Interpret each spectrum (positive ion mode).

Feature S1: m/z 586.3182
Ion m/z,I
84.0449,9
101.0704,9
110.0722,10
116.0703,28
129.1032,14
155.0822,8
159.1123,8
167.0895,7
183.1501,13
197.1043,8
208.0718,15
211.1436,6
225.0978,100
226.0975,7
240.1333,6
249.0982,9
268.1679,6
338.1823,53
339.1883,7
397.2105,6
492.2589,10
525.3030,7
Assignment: By mass alone: 116.0703 C5H10NO2+, 101.0704 C4H9N2O+, 84.0449 C4H6NO+. No formula scored well. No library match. RT 3.7 min.

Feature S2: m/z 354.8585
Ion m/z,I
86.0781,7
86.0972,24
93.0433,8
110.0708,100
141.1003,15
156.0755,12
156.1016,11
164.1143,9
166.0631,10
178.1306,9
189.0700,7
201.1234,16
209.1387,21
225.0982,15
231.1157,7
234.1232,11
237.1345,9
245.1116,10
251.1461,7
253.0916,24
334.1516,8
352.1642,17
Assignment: By mass alone: 110.0708 C5H8N3+. Commonly read as 110.0708 (histidine immonium), though other structures fit. No formula scored well. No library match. RT 3.7 min.

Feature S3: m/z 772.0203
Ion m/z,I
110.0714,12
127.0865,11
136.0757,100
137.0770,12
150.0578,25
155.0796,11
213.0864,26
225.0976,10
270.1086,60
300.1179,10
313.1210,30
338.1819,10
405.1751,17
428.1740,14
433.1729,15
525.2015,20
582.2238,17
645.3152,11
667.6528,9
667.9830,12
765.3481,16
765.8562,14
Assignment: By mass alone: 136.0757 C8H10NO+, 127.0865 C6H11N2O+, 110.0714 C5H8N3+. Commonly read as 136.0757 (tyrosine immonium), though other structures fit. No formula scored well. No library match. RT 3.8 min.

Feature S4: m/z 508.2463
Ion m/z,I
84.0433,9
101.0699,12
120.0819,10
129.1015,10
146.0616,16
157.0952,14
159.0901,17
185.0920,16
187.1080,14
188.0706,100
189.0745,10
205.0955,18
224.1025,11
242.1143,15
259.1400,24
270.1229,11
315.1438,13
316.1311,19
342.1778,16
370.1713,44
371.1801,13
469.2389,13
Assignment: No formula scored well. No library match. RT 3.8 min.

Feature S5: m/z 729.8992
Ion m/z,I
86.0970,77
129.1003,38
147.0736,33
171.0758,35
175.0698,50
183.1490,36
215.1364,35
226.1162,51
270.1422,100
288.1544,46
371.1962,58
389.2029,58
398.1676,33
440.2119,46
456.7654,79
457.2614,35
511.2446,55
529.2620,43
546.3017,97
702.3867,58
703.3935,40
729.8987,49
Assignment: By mass alone: 171.0758 C7H11N2O3+, 86.0970 C5H12N+. Commonly read as 86.0970 (leucine or isoleucine immonium), though other structures fit. No formula scored well. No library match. RT 3.8 min.

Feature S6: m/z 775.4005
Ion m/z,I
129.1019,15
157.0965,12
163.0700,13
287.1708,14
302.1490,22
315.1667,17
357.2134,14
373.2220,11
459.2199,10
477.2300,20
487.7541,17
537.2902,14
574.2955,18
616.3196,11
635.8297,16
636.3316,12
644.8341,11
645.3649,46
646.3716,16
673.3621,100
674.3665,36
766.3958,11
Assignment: No formula scored well. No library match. RT 3.8 min.

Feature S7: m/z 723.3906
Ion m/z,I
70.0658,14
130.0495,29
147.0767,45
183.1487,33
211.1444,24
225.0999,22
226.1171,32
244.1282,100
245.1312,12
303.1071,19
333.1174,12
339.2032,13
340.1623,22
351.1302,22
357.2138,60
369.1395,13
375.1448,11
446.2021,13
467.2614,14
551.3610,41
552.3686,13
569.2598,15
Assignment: By mass alone: 147.0767 C5H11N2O3+, 130.0495 C5H8NO3+, 70.0658 C4H8N+. No formula scored well. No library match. RT 3.8 min.

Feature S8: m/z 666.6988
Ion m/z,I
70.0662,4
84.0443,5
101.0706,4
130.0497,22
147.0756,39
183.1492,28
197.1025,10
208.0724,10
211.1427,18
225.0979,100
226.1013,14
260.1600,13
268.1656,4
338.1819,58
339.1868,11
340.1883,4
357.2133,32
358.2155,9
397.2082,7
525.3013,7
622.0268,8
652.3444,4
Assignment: By mass alone: 147.0756 C5H11N2O3+, 130.0497 C5H8NO3+. No formula scored well. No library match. RT 3.8 min.

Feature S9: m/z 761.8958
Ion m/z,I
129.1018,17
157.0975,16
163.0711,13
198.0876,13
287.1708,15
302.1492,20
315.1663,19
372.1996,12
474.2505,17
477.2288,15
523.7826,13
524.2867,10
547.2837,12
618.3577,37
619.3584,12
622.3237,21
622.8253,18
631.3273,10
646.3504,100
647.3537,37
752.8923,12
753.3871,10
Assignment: By mass alone: 157.0975 C7H13N2O2+. No formula scored well. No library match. RT 3.8 min.

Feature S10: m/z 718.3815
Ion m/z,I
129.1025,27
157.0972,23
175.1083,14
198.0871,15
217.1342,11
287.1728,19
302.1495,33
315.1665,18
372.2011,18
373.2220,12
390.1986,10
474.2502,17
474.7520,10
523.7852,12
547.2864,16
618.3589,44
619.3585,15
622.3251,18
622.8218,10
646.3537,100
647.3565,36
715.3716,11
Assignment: By mass alone: 157.0972 C7H13N2O2+, 129.1025 C6H13N2O+. No formula scored well. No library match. RT 3.9 min.

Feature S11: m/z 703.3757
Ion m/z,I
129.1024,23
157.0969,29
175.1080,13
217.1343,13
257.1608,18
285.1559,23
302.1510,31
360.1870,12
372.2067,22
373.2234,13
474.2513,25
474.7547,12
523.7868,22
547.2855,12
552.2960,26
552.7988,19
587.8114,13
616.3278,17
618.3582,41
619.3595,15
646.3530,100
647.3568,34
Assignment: By mass alone: 157.0969 C7H13N2O2+, 129.1024 C6H13N2O+. No formula scored well. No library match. RT 3.9 min.

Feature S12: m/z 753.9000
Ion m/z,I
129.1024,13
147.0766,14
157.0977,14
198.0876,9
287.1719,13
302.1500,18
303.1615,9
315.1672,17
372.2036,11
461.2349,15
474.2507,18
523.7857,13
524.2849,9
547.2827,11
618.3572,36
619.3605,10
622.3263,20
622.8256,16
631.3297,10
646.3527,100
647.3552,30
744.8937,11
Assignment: By mass alone: 147.0766 C5H11N2O3+, 129.1024 C6H13N2O+. No formula scored well. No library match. RT 3.9 min.

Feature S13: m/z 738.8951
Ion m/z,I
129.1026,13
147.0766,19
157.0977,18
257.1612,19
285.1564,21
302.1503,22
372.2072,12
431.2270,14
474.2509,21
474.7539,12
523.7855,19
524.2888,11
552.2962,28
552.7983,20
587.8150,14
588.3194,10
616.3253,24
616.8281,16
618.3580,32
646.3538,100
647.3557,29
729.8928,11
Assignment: By mass alone: 147.0766 C5H11N2O3+, 129.1026 C6H13N2O+. No formula scored well. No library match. RT 3.9 min.

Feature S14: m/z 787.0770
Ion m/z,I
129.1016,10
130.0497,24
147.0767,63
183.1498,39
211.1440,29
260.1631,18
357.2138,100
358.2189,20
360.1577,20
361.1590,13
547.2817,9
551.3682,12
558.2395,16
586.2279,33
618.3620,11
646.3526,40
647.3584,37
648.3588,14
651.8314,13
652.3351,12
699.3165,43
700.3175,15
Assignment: By mass alone: 147.0767 C5H11N2O3+, 130.0497 C5H8NO3+. No formula scored well. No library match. RT 3.9 min.

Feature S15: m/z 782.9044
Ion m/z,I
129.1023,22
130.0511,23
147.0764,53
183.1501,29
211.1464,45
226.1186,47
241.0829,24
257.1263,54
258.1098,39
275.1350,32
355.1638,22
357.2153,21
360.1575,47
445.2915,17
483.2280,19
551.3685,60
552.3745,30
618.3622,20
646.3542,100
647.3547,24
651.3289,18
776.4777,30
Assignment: By mass alone: 147.0764 C5H11N2O3+, 129.1023 C6H13N2O+. No formula scored well. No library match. RT 3.9 min.

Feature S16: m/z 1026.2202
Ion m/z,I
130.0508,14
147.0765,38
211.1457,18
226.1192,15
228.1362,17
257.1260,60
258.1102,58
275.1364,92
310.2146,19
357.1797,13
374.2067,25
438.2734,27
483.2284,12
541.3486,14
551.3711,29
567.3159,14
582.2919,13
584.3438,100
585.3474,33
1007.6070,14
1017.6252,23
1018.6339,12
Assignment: By mass alone: 147.0765 C5H11N2O3+. No formula scored well. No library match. RT 4.0 min.

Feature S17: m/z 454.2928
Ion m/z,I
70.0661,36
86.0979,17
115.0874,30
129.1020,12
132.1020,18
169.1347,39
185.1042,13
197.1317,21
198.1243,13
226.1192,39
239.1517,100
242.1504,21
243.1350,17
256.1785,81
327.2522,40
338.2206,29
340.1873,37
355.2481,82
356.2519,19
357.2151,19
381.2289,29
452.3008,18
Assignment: By mass alone: 132.1020 C6H14NO2+, 129.1020 C6H13N2O+. No formula scored well. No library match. RT 4.0 min.

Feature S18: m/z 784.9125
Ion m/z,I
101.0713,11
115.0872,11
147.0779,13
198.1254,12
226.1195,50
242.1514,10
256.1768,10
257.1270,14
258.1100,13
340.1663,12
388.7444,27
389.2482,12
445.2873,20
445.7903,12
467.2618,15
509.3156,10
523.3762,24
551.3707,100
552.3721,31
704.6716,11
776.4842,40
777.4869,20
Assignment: By mass alone: 115.0872 C5H11N2O+, 101.0713 C4H9N2O+. No formula scored well. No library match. RT 4.0 min.

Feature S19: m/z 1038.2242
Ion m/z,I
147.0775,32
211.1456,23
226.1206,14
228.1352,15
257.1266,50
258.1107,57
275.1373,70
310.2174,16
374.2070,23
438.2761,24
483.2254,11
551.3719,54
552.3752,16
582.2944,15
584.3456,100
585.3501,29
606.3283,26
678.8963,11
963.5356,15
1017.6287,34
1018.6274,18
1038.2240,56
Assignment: Ion formula probably C48H45O26+. What was isolated is the M+1 isotope of that ion. RT 4.1 min.

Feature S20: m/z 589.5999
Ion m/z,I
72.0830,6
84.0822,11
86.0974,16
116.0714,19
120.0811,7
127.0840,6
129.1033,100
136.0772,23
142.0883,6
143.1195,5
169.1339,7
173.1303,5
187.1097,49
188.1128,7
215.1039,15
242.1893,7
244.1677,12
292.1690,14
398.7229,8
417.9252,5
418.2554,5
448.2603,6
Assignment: By mass alone: 169.1339 C9H17N2O+, 120.0811 C8H10N+. No formula scored well. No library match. RT 4.1 min.

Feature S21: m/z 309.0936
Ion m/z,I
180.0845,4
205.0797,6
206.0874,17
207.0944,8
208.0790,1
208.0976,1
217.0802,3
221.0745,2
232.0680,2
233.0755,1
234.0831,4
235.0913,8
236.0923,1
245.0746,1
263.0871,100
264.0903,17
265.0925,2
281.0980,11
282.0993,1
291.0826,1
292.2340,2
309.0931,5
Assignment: Losses from the precursor: CO to 281.0980, CH2O2 to 263.0871. Ranked ion formulas (unconfirmed): C11H21N2O4S2+ (62% of fragment height). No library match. RT 4.6 min.

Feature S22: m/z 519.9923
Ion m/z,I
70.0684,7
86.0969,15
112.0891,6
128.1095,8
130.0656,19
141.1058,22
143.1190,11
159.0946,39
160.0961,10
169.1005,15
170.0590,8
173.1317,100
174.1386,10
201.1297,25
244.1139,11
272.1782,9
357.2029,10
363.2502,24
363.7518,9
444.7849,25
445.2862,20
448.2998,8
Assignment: By mass alone: 173.1317 C13H17+, 169.1005 C13H13+, 130.0656 C9H8N+, 86.0969 C5H12N+. Commonly read as 130.0656 (indole methylene), 86.0969 (leucine or isoleucine immonium), though other structures fit. No formula scored well. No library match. RT 4.9 min.

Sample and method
Source given for the study: food metagenome
MS platform: maXis
Preparation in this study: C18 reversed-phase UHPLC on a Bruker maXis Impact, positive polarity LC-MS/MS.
Run details: setting: food; material: seitan; method: maXis Impact C18 RP-UHPLC positive mode
Study: GFOP CMI workshop test data
Tags: CMI workshop
MassIVE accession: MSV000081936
